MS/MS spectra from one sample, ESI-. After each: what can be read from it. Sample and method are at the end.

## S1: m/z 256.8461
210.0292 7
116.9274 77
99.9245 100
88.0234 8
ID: Likely inorganic or metal-containing ion. Confidence 0.65. Retention 10.2 min. Energy setting: 60.

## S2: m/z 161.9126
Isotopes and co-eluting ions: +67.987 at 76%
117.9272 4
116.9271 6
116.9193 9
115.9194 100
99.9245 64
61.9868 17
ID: Likely inorganic or metal-containing ion. Confidence 0.80. Retention 10.5 min. Energy setting: 60.

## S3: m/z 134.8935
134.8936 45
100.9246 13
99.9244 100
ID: Likely inorganic or metal-containing ion. A better scan would help confirm this. Confidence 0.78. Retention 10.6 min. Energy setting: 60.

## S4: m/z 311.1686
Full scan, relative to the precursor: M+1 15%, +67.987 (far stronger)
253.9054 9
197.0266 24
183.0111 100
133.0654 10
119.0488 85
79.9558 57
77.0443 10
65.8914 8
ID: Ion formula probably C17H27O3S-. This spectrum alone may not be enough to confirm it. Retention 10.5 min. Energy setting: 60.

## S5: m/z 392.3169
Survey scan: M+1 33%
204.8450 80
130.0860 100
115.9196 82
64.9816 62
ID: Ion formula probably C24H42NO3-. Some main peaks are unassigned, so the spectrum may be mixed. Retention 10.4 min. Energy setting: 60.

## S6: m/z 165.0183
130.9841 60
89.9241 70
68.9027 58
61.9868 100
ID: Likely inorganic or metal-containing ion. Confidence 0.65. Retention 10.6 min. Energy setting: 60.

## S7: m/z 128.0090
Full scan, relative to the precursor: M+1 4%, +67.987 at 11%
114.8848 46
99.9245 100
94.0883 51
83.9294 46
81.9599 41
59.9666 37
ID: Likely inorganic or metal-containing ion. Confidence 0.65. Retention 10.7 min. Energy setting: 60.

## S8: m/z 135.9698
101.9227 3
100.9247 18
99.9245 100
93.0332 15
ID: Likely inorganic or metal-containing ion. Confidence 0.80. The spectrum may be mixed. Retention 10.8 min. Energy setting: 60.

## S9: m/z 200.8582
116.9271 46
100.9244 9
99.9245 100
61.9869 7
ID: Likely inorganic or metal-containing ion. Confidence 0.80. Retention 10.4 min. Energy setting: 60.

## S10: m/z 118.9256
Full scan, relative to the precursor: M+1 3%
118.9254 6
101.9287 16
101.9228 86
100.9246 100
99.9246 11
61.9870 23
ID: Likely inorganic or metal-containing ion. Confidence 0.80. Retention 10.5 min. Energy setting: 60.

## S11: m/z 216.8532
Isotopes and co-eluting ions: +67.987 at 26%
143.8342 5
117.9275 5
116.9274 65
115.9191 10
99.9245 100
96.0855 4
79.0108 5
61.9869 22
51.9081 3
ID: Likely inorganic or metal-containing ion. Confidence 0.80. Retention 10.3 min. Energy setting: 60.

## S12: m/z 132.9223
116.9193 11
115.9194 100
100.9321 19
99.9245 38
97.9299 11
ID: Likely inorganic or metal-containing ion. Confidence 0.80. Retention 10.4 min. Energy setting: 60.

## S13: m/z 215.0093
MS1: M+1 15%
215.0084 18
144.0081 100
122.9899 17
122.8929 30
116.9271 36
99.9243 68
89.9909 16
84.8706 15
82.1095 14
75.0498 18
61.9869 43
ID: Likely inorganic or metal-containing ion. Confidence 0.80. Retention 10.1 min. Energy setting: 60.

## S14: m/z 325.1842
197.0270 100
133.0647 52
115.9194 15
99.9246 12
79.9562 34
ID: C18H29O3S-; most likely C18H30O3S as [M-H]-. No structure assigned. Retention 10.6 min. Energy setting: 60.

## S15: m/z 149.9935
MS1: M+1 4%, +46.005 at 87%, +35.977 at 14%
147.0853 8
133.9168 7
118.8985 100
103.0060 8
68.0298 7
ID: Likely inorganic or metal-containing ion. Confidence 0.65. Retention 10.4 min. Energy setting: 60.

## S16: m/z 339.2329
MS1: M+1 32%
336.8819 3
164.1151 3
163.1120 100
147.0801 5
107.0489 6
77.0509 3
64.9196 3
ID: Tentatively 2,2`-Methylenebis(6-tert-butyl-p-cresol), Cc1cc(Cc2cc(C)cc(C(C)(C)C)c2O)c(O)c(C(C)(C)C)c1 (C23H32O2, [M-H]-). Retention 10.2 min. Energy setting: 60.

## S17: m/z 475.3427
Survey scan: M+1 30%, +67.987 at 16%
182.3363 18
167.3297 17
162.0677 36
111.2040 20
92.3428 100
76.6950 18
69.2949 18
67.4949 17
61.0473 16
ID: Ion formula probably C29H47O5-. A better scan would help confirm this. Some main peaks are unassigned, so the spectrum may be mixed. Retention 10.5 min. Energy setting: 60.

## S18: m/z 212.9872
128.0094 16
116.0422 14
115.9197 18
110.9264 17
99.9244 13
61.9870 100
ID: Likely inorganic or metal-containing ion. Confidence 0.80. Retention 10.2 min. Energy setting: 60.

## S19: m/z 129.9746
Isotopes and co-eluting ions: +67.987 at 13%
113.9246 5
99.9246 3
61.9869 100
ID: Likely inorganic or metal-containing ion. Confidence 0.80. Retention 10.6 min. Energy setting: 60.

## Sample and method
Organism or sample type: Rattus norvegicus
MS platform: Thermo Q Exactive Orbitrap
This injection: health: CCl4-induced liver fibrosis; material: feces; time: 2 weeks; treatment: normal saline (CCl4 model control); chromatography: Reversed phase; ACQUITY UPLC HSS T3 (100 x 2.1mm, 1.8um)
Title: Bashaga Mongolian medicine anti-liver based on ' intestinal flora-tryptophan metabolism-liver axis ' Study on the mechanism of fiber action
